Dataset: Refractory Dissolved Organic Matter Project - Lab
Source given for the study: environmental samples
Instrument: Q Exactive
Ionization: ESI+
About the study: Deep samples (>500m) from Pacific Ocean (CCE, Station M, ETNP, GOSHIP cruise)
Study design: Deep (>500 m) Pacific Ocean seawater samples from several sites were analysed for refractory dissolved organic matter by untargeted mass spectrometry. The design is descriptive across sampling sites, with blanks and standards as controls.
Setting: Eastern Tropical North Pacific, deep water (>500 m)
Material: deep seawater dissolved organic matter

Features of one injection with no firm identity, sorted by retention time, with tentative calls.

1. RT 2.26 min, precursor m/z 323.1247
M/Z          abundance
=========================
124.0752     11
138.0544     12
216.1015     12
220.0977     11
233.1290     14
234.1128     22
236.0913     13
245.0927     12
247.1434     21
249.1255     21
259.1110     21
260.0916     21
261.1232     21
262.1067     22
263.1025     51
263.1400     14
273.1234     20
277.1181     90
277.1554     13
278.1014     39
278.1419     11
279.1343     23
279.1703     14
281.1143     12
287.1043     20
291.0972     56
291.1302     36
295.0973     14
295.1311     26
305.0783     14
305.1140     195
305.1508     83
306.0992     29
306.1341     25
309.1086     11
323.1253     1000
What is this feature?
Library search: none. No confident formula. Precursor loses H2O to 305.1140, CH4O to 291.0972, CH2O2 to 277.1181, C2H4O2 to 263.1025. Small ions: 138.0544 C7H8NO2+, 124.0752 C7H10NO+.

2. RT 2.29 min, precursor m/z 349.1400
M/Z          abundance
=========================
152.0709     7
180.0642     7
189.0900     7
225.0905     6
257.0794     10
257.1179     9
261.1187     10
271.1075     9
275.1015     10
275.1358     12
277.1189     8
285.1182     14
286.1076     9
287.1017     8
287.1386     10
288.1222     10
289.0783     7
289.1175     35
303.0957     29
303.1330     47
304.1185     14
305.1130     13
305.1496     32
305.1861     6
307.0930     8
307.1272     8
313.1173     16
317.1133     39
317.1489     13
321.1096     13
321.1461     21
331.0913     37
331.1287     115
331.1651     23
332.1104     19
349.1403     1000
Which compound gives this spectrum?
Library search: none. No confident formula. Precursor loses H2O to 331.1287, CH4O to 317.1133, CH2O2 to 303.1330, C2H4O2 to 289.1175.

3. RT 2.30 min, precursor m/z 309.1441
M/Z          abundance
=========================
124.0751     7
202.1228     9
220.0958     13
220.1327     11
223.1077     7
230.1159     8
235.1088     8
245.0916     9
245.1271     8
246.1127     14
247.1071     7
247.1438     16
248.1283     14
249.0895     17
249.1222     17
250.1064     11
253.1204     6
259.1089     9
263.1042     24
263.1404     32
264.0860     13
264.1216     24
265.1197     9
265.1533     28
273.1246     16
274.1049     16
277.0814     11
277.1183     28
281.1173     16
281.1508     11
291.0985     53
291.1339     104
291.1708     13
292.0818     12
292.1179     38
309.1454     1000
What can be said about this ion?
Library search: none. No confident formula. Precursor loses NH3 to 292.1179, H2O to 291.1339, CH4O to 277.1183, CO2 to 265.1533. Small ions: 124.0751 C7H10NO+.

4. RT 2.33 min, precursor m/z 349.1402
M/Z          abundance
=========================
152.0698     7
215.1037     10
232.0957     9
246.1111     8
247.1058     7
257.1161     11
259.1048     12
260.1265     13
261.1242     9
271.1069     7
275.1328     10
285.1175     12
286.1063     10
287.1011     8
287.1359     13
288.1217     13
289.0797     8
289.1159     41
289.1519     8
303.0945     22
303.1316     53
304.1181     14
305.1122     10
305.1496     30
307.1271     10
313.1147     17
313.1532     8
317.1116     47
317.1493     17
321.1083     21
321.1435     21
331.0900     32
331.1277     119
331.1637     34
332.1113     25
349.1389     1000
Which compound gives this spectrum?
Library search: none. No confident formula. Precursor loses H2O to 331.1277, CO to 321.1435, C2H4 to 321.1083, CO2 to 305.1496. Small ions: 152.0698 C8H10NO2+.

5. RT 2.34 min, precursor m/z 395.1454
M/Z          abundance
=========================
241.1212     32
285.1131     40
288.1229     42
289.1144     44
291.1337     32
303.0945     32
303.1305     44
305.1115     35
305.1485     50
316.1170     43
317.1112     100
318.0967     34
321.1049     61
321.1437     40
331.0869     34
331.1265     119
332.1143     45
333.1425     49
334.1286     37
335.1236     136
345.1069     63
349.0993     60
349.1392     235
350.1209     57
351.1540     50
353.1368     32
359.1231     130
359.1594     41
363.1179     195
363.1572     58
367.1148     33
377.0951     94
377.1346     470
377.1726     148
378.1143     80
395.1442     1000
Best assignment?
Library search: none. Candidate ion formulas, none certain: C19H27N2O3S2+ (score 0.38, explains 62%). Precursor loses H2O to 377.1346, CH4O to 363.1179, CH2O2 to 349.1392, C2H4O2 to 335.1236.

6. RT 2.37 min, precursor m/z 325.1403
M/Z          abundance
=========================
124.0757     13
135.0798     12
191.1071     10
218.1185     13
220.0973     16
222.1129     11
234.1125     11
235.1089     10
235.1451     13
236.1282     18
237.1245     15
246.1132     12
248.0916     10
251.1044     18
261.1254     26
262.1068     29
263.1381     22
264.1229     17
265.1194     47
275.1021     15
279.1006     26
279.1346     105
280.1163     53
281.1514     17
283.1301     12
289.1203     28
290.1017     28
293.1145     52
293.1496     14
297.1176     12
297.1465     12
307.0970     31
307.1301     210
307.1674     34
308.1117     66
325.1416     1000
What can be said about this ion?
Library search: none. No confident formula. Precursor loses H2O to 307.1301, CH4O to 293.1145, CH2O2 to 279.1346, C2H4O2 to 265.1194. Small ions: 135.0798 C9H11O+, 124.0757 C7H10NO+.

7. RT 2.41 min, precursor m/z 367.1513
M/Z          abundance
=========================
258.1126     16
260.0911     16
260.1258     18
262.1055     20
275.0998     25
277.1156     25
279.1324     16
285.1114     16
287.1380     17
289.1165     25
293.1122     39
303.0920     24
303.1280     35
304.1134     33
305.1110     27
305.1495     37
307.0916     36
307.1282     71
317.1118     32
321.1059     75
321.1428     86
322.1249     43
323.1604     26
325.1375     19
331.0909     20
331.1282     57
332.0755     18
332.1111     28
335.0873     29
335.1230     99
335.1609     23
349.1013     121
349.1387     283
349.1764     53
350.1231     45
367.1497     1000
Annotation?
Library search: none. No confident formula. Precursor loses NH3 to 350.1231.

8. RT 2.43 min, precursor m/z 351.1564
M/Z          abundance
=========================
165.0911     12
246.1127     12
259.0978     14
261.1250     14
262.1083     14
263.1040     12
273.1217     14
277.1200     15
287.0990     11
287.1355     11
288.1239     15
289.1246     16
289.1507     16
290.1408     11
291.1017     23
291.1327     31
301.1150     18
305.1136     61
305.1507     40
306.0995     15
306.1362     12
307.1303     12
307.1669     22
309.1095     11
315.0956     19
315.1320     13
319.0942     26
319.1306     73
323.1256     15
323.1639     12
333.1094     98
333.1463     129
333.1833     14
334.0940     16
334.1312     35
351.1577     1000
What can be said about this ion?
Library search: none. No confident formula. Precursor loses CH4O to 319.1306, CO2 to 307.1669, CH2O2 to 305.1507, C2H6O to 305.1136.

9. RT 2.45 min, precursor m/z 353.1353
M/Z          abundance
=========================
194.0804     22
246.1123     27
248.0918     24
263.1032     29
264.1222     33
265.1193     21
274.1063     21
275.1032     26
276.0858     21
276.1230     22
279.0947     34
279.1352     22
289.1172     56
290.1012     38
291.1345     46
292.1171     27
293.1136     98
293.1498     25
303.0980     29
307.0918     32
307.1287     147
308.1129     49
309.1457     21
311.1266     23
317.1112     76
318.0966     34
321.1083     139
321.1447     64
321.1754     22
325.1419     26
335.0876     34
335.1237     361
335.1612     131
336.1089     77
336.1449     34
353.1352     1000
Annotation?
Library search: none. No confident formula. Precursor loses H2O to 335.1237, CH4O to 321.1083, CH2O2 to 307.1287, C2H4O2 to 293.1136.

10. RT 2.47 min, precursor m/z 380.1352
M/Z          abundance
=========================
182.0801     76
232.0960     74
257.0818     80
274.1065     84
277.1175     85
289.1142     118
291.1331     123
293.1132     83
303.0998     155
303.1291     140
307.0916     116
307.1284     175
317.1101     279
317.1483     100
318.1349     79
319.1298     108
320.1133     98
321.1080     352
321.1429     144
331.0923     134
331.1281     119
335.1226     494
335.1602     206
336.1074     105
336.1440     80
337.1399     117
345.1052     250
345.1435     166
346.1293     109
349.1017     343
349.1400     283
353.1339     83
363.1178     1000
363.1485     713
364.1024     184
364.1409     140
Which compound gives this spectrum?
Reads as metal adduct ion. Confidence 0.60.

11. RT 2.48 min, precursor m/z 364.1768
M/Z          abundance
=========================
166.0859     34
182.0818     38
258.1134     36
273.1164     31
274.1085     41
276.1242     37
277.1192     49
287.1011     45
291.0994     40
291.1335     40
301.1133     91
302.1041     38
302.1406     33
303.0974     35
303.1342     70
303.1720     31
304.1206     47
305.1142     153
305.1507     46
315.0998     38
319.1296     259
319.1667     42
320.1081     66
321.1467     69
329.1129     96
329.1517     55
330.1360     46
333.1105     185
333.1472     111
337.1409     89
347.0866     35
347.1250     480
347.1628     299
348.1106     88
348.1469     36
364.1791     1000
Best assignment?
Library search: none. No confident formula. Small ions: 166.0859 C9H12NO2+.

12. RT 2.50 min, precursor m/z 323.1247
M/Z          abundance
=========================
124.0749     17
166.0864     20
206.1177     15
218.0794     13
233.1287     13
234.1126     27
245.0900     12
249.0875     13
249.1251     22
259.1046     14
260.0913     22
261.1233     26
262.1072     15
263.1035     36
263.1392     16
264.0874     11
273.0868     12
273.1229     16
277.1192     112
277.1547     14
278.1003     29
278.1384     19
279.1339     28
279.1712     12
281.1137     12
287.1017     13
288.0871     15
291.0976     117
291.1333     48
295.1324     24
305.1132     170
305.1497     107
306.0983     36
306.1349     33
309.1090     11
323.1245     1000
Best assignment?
Best ion formula, uncertain: C15H19N2O6+.

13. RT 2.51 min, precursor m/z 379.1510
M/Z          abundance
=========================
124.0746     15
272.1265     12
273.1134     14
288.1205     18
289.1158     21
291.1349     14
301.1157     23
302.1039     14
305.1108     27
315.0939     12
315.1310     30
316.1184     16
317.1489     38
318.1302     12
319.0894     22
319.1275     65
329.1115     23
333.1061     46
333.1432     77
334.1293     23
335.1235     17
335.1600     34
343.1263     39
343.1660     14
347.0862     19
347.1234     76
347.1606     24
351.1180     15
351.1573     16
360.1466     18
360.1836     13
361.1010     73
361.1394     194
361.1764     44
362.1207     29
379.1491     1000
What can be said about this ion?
Best ion formula, uncertain: C21H24NaO5+. A better scan would help confirm this.

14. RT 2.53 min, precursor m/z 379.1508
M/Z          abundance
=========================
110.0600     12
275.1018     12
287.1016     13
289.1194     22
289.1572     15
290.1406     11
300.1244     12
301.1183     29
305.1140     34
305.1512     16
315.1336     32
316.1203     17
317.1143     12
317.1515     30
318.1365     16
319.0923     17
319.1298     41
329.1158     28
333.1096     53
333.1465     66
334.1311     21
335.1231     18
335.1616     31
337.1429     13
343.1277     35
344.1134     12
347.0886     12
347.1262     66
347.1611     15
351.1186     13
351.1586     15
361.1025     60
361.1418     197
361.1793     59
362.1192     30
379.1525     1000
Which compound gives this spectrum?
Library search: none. No confident formula. Precursor loses 2 H2O to 343.1277, C2H4O2 to 319.1298, CH2O2 + H2O to 315.1336. Small ions: 110.0600 C6H8NO+.

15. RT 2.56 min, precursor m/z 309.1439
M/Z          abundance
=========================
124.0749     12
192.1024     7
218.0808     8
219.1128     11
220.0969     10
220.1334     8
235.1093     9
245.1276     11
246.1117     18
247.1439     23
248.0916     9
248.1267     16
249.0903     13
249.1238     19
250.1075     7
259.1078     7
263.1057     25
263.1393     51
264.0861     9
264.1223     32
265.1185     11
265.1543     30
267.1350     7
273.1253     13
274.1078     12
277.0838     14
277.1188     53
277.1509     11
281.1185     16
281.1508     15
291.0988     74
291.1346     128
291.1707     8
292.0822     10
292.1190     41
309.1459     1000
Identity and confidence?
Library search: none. No confident formula. Precursor loses CO2 to 265.1543, CH3NO to 264.1223. Small ions: 124.0749 C7H10NO+.

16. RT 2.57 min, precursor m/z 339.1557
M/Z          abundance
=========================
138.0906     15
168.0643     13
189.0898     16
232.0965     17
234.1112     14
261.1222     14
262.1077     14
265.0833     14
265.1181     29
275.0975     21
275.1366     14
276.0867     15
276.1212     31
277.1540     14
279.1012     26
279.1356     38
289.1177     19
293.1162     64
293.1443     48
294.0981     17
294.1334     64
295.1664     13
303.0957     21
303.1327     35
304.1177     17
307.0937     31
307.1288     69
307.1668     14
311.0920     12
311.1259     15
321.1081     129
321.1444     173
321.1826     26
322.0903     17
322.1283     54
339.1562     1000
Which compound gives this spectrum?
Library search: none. No confident formula. Precursor loses NH3 to 322.1283, H2O to 321.1444, CH4O to 307.1288, CH3NO to 294.1334. Small ions: 138.0906 C8H12NO+.
